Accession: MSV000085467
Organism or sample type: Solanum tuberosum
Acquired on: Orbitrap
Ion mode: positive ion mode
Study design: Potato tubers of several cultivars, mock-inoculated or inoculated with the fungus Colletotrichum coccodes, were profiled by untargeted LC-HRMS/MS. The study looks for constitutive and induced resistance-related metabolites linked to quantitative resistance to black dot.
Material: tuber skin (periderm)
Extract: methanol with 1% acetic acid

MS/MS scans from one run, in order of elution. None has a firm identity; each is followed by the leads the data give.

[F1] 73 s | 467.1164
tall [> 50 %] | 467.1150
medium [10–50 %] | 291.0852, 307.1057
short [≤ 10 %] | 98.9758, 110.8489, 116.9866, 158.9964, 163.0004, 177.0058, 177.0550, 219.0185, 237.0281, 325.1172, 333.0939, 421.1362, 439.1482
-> Ion formula C19H24NaO12+; adduct and structure open. This ion alone may not settle the call.

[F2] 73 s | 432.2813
tall [> 50 %] | 89.0604 [C4H9O2+], 415.2541 [C18H39O10+ loss of NH3]
medium [10–50 %] | 133.0860 [C6H13O3+], 166.0720 [C5H12NO5+], 177.1122 [C8H17O4+], 391.0993
short [≤ 10 %] | 64.9666, 87.0448 [C4H7O2+], 331.0578, 432.2803 [C18H42NO10+ (precursor)]
-> Likely Nonaethylene glycol, OCCOCCOCCOCCOCCOCCOCCOCCOCCO (C18H38O10, [M+NH4]+).
Possible structures for C18H38O10 [M+NH4]+ (probability): Nonaethylene glycol, OCCOCCOCCOCCOCCOCCOCCOCCOCCO (0.86) | other (0.14)

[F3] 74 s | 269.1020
tall [> 50 %] | 177.0547 [C10H9O3+ loss of C3H8O3]
medium [10–50 %] | 117.0337 [C8H5O+], 145.0285 [C9H5O2+]
short [≤ 10 %] | 149.0597 [C9H9O2+]
-> Tentatively 1-feruloyl-glycerol, COc1cc(C=CC(=O)OCC(O)CO)ccc1O or a related isomer (C13H16O6, [M+H]+).
Possible structures for C13H16O6 [M+H]+ (probability): 1-feruloyl-glycerol, COc1cc(C=CC(=O)OCC(O)CO)ccc1O (0.42) | other (0.58)

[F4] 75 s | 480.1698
tall [> 50 %] | 119.0495 [C8H7O+], 137.0597 [C8H9O2+], 147.0439 [C9H7O2+], 179.0704 [C10H11O3+]
medium [10–50 %] | 91.0549 [C7H7+], 105.0340 [C7H5O+], 109.0653 [C7H9O+], 133.0648 [C9H9O+], 151.0752 [C9H11O2+], 161.0601 [C10H9O2+], 162.0673 [C10H10O2+•], 175.0754 [C11H11O2+], 187.0755 [C12H11O2+], 193.0858 [C11H13O3+], 205.0856 [C12H13O3+], 309.1120 [C19H17O4+], 311.1273, 341.1376, 359.1480
short [≤ 10 %] | 105.0703 [C8H9+], 131.0494 [C9H7O+], 140.9954, 163.0747, 177.0558 [C10H9O3+], 185.9901, 193.0307, 247.0749, 273.1597, 279.1014 [C18H15O3+], 281.2851, 323.1280 [C20H19O4+], 329.1389 [C19H21O5+], 417.5040
-> Tentative composition C23H30NO8S+.

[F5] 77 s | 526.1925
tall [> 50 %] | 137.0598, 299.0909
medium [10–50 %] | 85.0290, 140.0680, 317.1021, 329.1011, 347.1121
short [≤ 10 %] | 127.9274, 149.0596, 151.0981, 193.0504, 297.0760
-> C24H32NO12+; most likely C24H28O12 as [M+NH4]+. No structure assigned.

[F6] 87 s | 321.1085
tall [> 50 %] | 130.0651 [C9H8N+], 159.0917 [C10H11N2+], 188.0707 [C11H10NO2+], 275.1021
medium [10–50 %] | 132.0809 [C9H10N+], 146.0601 [C9H8NO+], 170.0601 [C11H8NO+], 257.0923 [C14H13N2O3+ loss of CH2O2 + H2O], 303.0975 [C15H15N2O5+ loss of H2O], 321.1081 [C15H17N2O6+ (precursor)]
short [≤ 10 %] | 59.9815, 144.0811 [C10H10N+], 145.0286 [C9H5O2+], 169.0753, 187.0870 [C11H11N2O+], 195.0922 [C13H11N2+], 211.0861, 221.0713 [C14H9N2O+], 239.0825 [C14H11N2O2+ loss of CH6O4], 285.0878 [C15H13N2O4+ loss of 2 H2O]
-> Tentatively O=C(CC(O)C(=O)O)NC(Cc1c[nH]c2ccccc12)C(=O)O or a related isomer (C15H16N2O6, [M+H]+).
Possible structures for C15H16N2O6 [M+H]+ (probability): O=C(O)CC(O)C(=O)NC(Cc1c[nH]c2ccccc12)C(=O)O (in silico) (0.09) | O=C(CC(O)C(=O)O)NC(Cc1c[nH]c2ccccc12)C(=O)O (0.09) | other (0.82)

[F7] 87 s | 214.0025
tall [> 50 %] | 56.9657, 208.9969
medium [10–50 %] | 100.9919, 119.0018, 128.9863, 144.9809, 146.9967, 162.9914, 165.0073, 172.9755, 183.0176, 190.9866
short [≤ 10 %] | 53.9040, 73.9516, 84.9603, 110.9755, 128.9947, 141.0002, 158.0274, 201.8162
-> Likely calcium adduct ion: CaC6H8NO5+.

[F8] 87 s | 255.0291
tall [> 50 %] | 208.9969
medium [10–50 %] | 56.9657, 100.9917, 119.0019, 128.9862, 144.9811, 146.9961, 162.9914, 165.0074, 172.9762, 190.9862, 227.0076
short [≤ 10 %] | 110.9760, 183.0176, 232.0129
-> Likely calcium adduct ion: CaC8H11N2O5+.
